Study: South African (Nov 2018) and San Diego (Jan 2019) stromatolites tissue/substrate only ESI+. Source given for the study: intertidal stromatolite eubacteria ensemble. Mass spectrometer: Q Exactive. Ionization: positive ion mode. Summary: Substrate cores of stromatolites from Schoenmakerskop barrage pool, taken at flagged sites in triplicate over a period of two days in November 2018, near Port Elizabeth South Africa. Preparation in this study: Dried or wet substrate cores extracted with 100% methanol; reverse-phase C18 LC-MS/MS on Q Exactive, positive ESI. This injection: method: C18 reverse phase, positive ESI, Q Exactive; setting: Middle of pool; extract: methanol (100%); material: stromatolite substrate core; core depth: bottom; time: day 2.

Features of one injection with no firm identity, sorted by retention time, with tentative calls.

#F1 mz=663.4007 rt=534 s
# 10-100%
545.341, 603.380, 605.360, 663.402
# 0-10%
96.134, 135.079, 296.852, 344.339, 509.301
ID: Tentative composition C42H56NaO5+. Another ion of the same compound would help confirm this. Confidence 0.71.
Assigned peaks: m/z 509.301 C33H42NaO3+; m/z 603.380 C40H52NaO3+ (C2H4O2 lost); m/z 605.360 C39H50NaO4+ (C3H6O lost); m/z 663.402 C42H56NaO5+ precursor

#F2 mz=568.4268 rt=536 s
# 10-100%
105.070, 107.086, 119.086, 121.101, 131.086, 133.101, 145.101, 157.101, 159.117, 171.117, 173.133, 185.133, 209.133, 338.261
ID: Candidate ion formulas, none certain: C38H54N3O+ (100% of fragment height). Small ions: 173.133 C13H17+, 171.117 C13H15+, 159.117 C12H15+, 157.101 C12H13+, 145.101 C11H13+, 133.101 C10H13+, 131.086 C10H11+, 121.101 C9H13+, 119.086 C9H11+, 107.086 C8H11+, 105.070 C8H9+.

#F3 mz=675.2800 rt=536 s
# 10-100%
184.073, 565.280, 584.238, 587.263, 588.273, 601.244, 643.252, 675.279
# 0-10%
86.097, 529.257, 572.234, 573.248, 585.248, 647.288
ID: Mass differences fit CH4O to 643.252. Small ions: 86.097 C5H12N+.
